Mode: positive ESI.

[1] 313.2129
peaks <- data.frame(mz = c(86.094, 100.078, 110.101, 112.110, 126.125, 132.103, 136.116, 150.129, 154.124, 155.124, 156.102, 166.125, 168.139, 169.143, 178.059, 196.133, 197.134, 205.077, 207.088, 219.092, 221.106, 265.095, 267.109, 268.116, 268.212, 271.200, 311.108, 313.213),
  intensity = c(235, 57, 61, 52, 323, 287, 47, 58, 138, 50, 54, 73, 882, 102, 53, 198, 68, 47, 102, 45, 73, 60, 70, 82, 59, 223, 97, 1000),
  annotation = c(NA, NA, NA, NA, NA, "C6H14NO2+", NA, "C10H16N+", NA, NA, "C8H14NO2+", NA, "C10H18NO+", NA, NA, "C11H18NO2+", NA, NA, NA, NA, NA, NA, NA, NA, NA, "C14H27N2O3+ (loss of C2H2O)", NA, "C16H29N2O4+ precursor"))
Assignment: C16H29N2O4+; most likely C16H28N2O4 as [M+H]+. No structure assigned. Class: Carboxylic acids and derivatives. Confidence 0.83. Eluted at 3.1 min.

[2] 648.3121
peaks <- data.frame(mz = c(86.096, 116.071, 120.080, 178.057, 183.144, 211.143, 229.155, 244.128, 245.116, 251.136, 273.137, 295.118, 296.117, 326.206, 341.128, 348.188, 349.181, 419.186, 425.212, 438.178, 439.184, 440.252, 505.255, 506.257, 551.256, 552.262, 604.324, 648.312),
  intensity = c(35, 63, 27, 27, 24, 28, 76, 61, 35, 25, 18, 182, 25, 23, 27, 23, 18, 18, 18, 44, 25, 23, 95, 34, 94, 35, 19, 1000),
  annotation = c("C5H12N+", "C5H10NO2+", "C6H11NNa+", NA, NA, "C11H19N2O2+", NA, NA, NA, NA, NA, NA, NA, NA, NA, NA, NA, NA, NA, NA, NA, NA, NA, NA, "C26H36N6NaO6+ (loss of C5H7NO)", NA, "C30H43N7NaO5+ (loss of CO2)", "C31H43N7NaO7+ precursor"))
Assignment: C31H43N7NaO7+; most likely C31H43N7O7 as [M+Na]+. No structure assigned. Class: Carboxylic acids and derivatives. Another ion of the same compound would help confirm this. Confidence 0.89. Eluted at 3.1 min.

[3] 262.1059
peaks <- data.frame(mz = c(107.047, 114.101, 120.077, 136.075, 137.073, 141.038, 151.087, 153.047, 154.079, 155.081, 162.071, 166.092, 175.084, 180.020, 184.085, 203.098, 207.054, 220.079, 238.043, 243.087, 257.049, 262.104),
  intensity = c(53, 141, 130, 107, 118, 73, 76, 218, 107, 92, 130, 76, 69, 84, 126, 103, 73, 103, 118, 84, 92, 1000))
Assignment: Composition C12H17NNaO4+; not identified further. Another ion of the same compound would help confirm this. Eluted at 3.4 min.

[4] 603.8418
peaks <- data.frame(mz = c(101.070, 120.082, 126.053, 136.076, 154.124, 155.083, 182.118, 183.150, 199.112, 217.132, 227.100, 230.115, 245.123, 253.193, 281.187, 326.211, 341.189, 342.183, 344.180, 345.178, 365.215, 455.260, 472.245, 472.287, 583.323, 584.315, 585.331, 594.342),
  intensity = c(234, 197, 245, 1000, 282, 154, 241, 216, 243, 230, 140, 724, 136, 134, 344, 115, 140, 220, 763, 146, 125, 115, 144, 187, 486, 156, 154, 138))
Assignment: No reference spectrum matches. No formula scored well. By mass alone: 154.124 C9H16NO+, 101.070 C4H9N2O+. Eluted at 3.4 min.

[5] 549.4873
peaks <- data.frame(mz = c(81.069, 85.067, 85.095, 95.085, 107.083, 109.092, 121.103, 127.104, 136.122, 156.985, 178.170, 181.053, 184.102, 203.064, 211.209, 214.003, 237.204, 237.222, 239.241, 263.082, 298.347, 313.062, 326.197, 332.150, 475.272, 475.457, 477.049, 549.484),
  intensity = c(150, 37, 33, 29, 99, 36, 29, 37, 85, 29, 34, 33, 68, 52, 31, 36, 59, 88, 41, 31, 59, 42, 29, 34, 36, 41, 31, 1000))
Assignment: Tentative composition C35H65O4+. A better scan would help confirm this. Eluted at 7.5 min.

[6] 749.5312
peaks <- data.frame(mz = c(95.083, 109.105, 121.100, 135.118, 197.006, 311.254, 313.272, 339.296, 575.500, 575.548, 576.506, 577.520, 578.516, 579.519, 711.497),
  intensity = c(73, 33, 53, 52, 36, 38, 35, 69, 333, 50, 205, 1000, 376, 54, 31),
  annotation = c(NA, NA, NA, NA, NA, NA, NA, NA, NA, NA, NA, "C37H69O4+", NA, NA, NA))
Assignment: C40H78O10P+; most likely C40H77O10P as [M+H]+. No structure assigned. Class: Glycerophospholipids. A better scan would help confirm this. Confidence 0.91. Eluted at 7.6 min.

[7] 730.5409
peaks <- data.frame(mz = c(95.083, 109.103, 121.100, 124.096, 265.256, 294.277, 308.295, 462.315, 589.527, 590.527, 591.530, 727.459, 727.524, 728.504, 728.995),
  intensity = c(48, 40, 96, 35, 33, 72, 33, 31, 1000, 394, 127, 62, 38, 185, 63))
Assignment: Composition C40H77NO8P+; not identified further. A better scan would help confirm this. Eluted at 8.4 min.

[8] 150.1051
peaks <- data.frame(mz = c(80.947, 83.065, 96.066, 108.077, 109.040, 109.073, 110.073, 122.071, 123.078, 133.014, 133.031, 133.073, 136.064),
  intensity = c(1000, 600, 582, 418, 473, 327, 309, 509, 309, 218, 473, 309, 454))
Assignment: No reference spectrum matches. No formula scored well. Eluted at 9.6 min.

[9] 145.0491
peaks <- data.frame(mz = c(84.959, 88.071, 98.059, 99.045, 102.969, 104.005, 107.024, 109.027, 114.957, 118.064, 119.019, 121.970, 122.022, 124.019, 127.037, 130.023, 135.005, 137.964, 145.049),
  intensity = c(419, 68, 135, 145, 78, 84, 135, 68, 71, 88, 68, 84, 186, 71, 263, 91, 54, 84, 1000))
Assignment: Tentative composition C6H9O4+. Another ion of the same compound would help confirm this. Eluted at 11.0 min.

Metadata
Organism: Escherichia coli
Acquired on: maXis 4G
Preparation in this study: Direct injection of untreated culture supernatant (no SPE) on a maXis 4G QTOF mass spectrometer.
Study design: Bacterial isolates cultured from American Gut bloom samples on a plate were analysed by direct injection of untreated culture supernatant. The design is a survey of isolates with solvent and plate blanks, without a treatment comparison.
Extract: untreated, no SPE
Material: culture supernatant
Method: direct injection, maXis 4G
Setting: American Gut bloom isolates
Project: AMG Bloom Attack untreated supernatant
